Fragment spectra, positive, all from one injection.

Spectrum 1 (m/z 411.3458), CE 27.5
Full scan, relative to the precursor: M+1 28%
(55.0547, 4); (57.0704, 84) <C4H9+>; (67.0545, 18) <C5H7+>; (69.0701, 8) <C5H9+>; (71.0858, 93) <C5H11+>;
(81.0701, 58) <C6H9+>; (83.0858, 21) <C6H11+>; (85.1014, 73) <C6H13+>; (91.9502, 2); (95.0858, 100) <C7H11+>;
(97.1015, 10) <C7H13+>; (109.1016, 40) <C8H13+>; (123.1171, 9) <C9H15+>; (137.1329, 13) <C10H17+>; (155.1435, 63) <C10H19O+>;
(165.1642, 4) <C12H21+>; (183.1749, 35) <C12H23O+>; (411.3479, 59) <precursor>
Assignment: Tentative composition C25H47O4+. tR 14.8 min.

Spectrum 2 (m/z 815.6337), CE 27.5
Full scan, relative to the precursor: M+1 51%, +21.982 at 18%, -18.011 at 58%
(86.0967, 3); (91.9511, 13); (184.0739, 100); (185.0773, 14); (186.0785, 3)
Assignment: [M+H]+ of PC 38:2, C46H88NO8P. The selected precursor is its M+1 isotope peak. (p = 0.92). tR 14.7 min.

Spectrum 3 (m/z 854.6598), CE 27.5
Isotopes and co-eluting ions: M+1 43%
(86.0968, 5) <C5H12N+>; (91.9494, 11); (91.9546, 7); (106.1413, 4); (142.8754, 4);
(154.8284, 4); (184.0738, 100) <C5H15NO4P+>; (311.7906, 5); (344.8181, 4); (822.1989, 5)
Assignment: Tentative composition C49H93NO8P+. A better scan would help confirm this. (p = 0.89). tR 14.7 min.

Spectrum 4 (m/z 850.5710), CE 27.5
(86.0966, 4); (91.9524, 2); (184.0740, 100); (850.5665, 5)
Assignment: Probably PC 38:3, C46H86NO8P, as [M+K]+. This ion alone may not settle the call. (p = 0.73) The spectrum may be mixed. tR 14.6 min.

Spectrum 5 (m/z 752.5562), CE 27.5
(66.9732, 6); (69.0341, 6) <C4H5O+>; (91.9528, 22); (92.0136, 6); (120.9666, 20);
(164.0089, 29) <C2H8NNaO4P+>; (250.2538, 100) <C17H32N+>; (252.2697, 12) <C17H34N+>; (264.2695, 76) <C18H34N+>; (265.8777, 7);
(268.2641, 9) <C17H34NO+>; (307.3000, 10); (482.9164, 6); (574.5972, 7) <C39H76NO+ (loss of C2H4NaO6P)>; (709.5107, 15)
Assignment: Probably PE O-36:2, C41H80NO7P, as [M+Na]+. A better scan would help confirm this. (p = 0.71) The spectrum may be mixed. tR 14.6 min.

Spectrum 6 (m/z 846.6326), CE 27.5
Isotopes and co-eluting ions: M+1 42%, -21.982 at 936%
(59.9733, 22); (71.0858, 46) <C5H11+>; (86.0967, 81) <C5H12N+>; (91.9478, 25); (91.9529, 60);
(146.9823, 100) <C2H5NaO4P+>; (184.0737, 93); (209.1663, 20); (260.8216, 22); (329.8748, 20);
(663.5746, 95); (787.5612, 60) <C45H81NaO7P+ (loss of C3H9N)>
Assignment: Tentative composition C48H90NNaO7P+. Class: Glycerophospholipids. A better scan would help confirm this. (p = 0.77). tR 14.7 min.

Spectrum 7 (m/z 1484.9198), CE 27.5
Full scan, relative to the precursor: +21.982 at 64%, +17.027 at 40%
(126.0556, 34) <C6H8NO2+>; (158.9429, 28); (186.0766, 44) <C8H12NO4+>; (204.0872, 100) <C8H14NO5+>; (218.8209, 34);
(243.9826, 30); (264.2678, 65) <C18H34N+>; (316.3163, 28); (328.8723, 28); (328.9173, 28);
(383.3805, 38); (904.3566, 34); (1267.2358, 35)
Assignment: [M+H]+ of C73H133N3O27; a weak lead is CCCCCCCCCCCCCC=CC(O)C(COC1OC(CO)C(OC2OC(CO)C(OC3OC(CO)C(O)C(O)C3NC(C)=O)C(OC3(C(=O)O)CC(O)C(NC(=O)CO)C(C(O)C(O)CO)O3)C2O)C(O)C1O)NC(=O)CCCCCCCCCCCCCCCCCCCCCCC or something close to it. A better scan would help confirm this. (p = 0.51). tR 14.7 min.
Chance of each structure for C73H133N3O27 [M+H]+: CCCCCCCCCCCCCC=CC(O)C(COC1OC(CO)C(OC2OC(CO)C(OC3OC(CO)C(O)C(O)C3NC(C)=O)C(OC3(C(=O)O)CC(O)C(NC(=O)CO)C(C(O)C(O)CO)O3)C2O)C(O)C1O)NC(=O)CCCCCCCCCCCCCCCCCCCCCCC, p=0.51; none of these, p=0.49

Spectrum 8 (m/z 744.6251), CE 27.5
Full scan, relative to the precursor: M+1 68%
(86.0969, 3); (91.9496, 3); (184.0740, 100) <C5H15NO4P+>
Assignment: A weak lead: PC O-35:0, C43H88NO7P, [M+H-H2O]+. (p = 0.55). tR 14.9 min.

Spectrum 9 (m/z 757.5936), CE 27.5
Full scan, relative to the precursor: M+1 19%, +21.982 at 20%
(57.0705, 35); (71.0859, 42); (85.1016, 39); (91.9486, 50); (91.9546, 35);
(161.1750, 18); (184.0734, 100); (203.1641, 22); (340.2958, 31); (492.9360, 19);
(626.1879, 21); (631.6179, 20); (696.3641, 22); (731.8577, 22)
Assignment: Probably PE O-38:3, C43H82NO7P, as [M+H]+. The selected precursor is its M+1 isotope peak. (p = 0.88). tR 14.6 min.

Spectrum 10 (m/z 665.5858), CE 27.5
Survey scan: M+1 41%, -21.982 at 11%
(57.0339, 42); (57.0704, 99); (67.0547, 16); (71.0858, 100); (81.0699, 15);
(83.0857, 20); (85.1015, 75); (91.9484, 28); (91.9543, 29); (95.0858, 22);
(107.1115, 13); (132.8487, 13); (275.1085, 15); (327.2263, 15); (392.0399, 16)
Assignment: Tentative formulas, best first: C45H77O3+, score 0.71. If right, neutral C45H76O3, [M+H]+. Under C45H77O3+: fragments: 95.0858 C7H11+, 85.1015 C6H13+, 83.0857 C6H11+, 81.0699 C6H9+, 71.0858 C5H11+, 67.0547 C5H7+, 57.0704 C4H9+, 57.0339 C3H5O+. tR 14.6 min.

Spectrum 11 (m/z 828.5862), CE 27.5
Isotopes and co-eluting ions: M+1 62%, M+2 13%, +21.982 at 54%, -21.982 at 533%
(71.0861, 7) <C5H11+>; (85.1016, 7) <C6H13+>; (86.0970, 5) <C5H12N+>; (91.9498, 8); (91.9736, 2);
(95.0865, 3); (120.9668, 9); (145.9978, 2); (164.0085, 17); (184.0739, 100);
(665.5930, 6); (687.5688, 15); (705.5786, 4); (785.5442, 12) <C42H83KO8P+ (loss of C2H5N)>
Assignment: Tentative composition C44H88KNO8P+. This ion alone may not settle the call. (p = 0.71). tR 14.7 min.

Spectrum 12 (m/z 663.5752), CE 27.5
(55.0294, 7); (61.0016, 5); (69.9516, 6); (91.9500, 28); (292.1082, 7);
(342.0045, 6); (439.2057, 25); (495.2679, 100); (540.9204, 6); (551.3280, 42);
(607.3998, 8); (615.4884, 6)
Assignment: Tentative composition C41H76NO5+. The selected precursor is its M+1 isotope peak. The spectrum may be mixed. tR 14.6 min.

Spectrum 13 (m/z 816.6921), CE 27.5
(86.0967, 4); (184.0741, 100) <C5H15NO4P+>; (185.0775, 10); (186.0785, 6)
Assignment: Tentative composition C46H95N3O6P+. This ion alone may not settle the call. (p = 0.80) The spectrum may be mixed. tR 14.9 min.

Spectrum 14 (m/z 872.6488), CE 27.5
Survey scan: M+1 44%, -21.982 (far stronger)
(83.0861, 26) <C6H11+>; (86.0966, 55) <C5H12N+>; (91.9496, 47); (91.9550, 24); (97.1015, 26) <C7H13+>;
(111.1173, 18) <C8H15+>; (146.9818, 100) <C2H5NaO4P+>; (297.9376, 19); (298.7191, 16); (607.9535, 21);
(689.5838, 40); (813.5698, 54)
Assignment: Ion C50H92NNaO7P+, likely [M+Na]+ of C50H92NO7P; structure open. (p = 0.73). tR 14.7 min.

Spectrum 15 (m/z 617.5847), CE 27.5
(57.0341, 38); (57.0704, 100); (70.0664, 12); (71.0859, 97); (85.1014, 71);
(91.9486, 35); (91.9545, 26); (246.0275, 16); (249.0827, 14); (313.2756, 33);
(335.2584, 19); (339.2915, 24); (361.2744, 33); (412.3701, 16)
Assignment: Small ions: 85.1014 C6H13+, 71.0859 C5H11+, 70.0664 C4H8N+, 57.0704 C4H9+, 57.0341 C3H5O+. Tentative formulas, best first: C36H77N2O5+, score 0.13. The spectrum may be mixed. tR 14.7 min.

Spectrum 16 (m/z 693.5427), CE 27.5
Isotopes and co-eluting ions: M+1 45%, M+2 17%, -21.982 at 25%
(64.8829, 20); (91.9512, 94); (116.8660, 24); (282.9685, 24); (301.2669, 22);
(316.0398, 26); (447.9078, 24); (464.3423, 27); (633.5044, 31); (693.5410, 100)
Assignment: Reads as inorganic or metal-containing ion. (p = 0.65). tR 14.6 min.

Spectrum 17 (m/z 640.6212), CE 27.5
(50.9612, 11); (51.9810, 10); (60.0449, 100) <C2H6NO+>; (91.9472, 21); (91.9528, 53);
(264.2699, 44) <C18H34N+>; (282.2796, 57) <C18H36NO+>; (300.2902, 56) <C18H38NO2+>; (318.3017, 20) <C18H40NO3+>; (341.2950, 18);
(604.5978, 17); (622.6177, 60) <C40H80NO3+ (loss of H2O)>
Assignment: A weak lead: Cer 40:0;O3, C40H81NO4, [M+H]+. (p = 0.55) The spectrum may be mixed. tR 14.7 min.

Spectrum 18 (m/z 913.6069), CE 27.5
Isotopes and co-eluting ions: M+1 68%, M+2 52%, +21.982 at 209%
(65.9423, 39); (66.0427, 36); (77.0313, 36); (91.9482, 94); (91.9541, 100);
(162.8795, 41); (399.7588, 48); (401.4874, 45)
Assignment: Tentative composition C52H91KO8P+. This ion alone may not settle the call. Much of the strong signal is not assigned to this ion. tR 14.9 min.

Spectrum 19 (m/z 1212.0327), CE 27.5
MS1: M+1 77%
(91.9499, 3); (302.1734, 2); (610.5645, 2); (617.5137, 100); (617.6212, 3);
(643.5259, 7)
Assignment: Tentative composition C74H140NaO10+. This ion alone may not settle the call. Much of the strong signal is not assigned to this ion. tR 14.7 min.

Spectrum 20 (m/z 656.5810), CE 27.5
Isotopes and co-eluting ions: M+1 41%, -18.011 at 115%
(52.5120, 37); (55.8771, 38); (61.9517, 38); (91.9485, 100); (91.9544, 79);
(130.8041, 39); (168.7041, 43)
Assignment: Tentative composition C39H78NO6+. This ion alone may not settle the call. Much of the strong signal is not assigned to this ion. tR 14.8 min.

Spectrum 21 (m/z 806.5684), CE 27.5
(57.0341, 9) <C3H5O+>; (57.0703, 17) <C4H9+>; (71.0859, 19) <C5H11+>; (81.0706, 3); (85.1015, 16) <C6H13+>;
(86.0968, 8) <C5H12N+>; (91.9525, 14); (104.1077, 6) <C5H14NO+>; (146.9822, 4); (184.0740, 100) <C5H15NO4P+>;
(387.2920, 8) <C25H39O3+>; (449.7283, 5)
Assignment: Ion C46H81NO8P+, likely [M+H]+ of C46H80NO8P; structure open. Class: Glycerophospholipids. (p = 0.88) The spectrum may be mixed. tR 14.9 min.

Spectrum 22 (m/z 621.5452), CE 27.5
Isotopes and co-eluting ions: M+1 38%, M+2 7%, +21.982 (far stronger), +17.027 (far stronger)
(55.9192, 18); (57.0704, 27) <C4H9+>; (67.0548, 28) <C5H7+>; (69.0705, 42) <C5H9+>; (71.0861, 21) <C5H11+>;
(81.0705, 56) <C6H9+>; (83.0861, 31) <C6H11+>; (89.0783, 19); (89.8641, 22); (91.9505, 82);
(95.0862, 48) <C7H11+>; (97.1018, 38) <C7H13+>; (109.1019, 32) <C8H13+>; (121.1016, 52) <C9H13+>; (265.2542, 34) <C18H33O+>;
(339.2913, 100) <C21H39O3+>; (478.1176, 27)
Assignment: Ion C39H73O5+, likely [M+H]+ of C39H72O5; structure open. (p = 0.97). tR 14.7 min.

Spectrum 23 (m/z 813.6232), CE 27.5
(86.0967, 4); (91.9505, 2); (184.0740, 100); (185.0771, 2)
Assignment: Probably PC 38:3, C46H86NO8P, as [M+H]+. The selected precursor is its M+1 isotope peak. (p = 0.80) The spectrum may be mixed. tR 14.7 min.

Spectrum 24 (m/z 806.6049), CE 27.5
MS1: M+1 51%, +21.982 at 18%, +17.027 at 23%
(57.0340, 40) <C3H5O+>; (57.0704, 82) <C4H9+>; (67.0546, 12) <C5H7+>; (71.0859, 100) <C5H11+>; (81.0702, 14) <C6H9+>;
(85.1015, 73) <C6H13+>; (91.0547, 11) <C7H7+>; (91.9503, 10); (93.0704, 11) <C7H9+>; (95.0861, 14) <C7H11+>;
(99.1173, 10) <C7H15+>; (107.0862, 8) <C8H11+>; (119.0859, 12) <C9H11+>; (133.1013, 11) <C10H13+>; (184.0739, 45) <C5H15NO4P+>;
(361.2756, 26) <C23H37O3+>; (446.3397, 19) <C24H49NO4P+>; (665.5880, 17)
Assignment: Tentative composition C47H85NO7P+. (p = 0.52). tR 14.6 min.

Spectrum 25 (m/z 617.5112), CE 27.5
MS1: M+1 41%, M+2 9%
(57.0702, 2) <C4H9+>; (67.0284, 1); (71.0859, 2) <C5H11+>; (91.9481, 1); (91.9532, 3);
(146.9582, 1); (259.9288, 1); (279.0762, 1); (313.2751, 3) <C19H37O3+>; (339.2909, 2) <C21H39O3+>;
(361.2741, 1) <C21H38NaO3+>; (617.5133, 100) <precursor>
Assignment: Tentative composition C37H70NaO5+. Class: Glycerolipids. A better scan would help confirm this. (p = 0.88). tR 14.6 min.

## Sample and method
Mass spectrometer: Thermo Q Exactive Orbitrap
Run type: pooled QC
Sample: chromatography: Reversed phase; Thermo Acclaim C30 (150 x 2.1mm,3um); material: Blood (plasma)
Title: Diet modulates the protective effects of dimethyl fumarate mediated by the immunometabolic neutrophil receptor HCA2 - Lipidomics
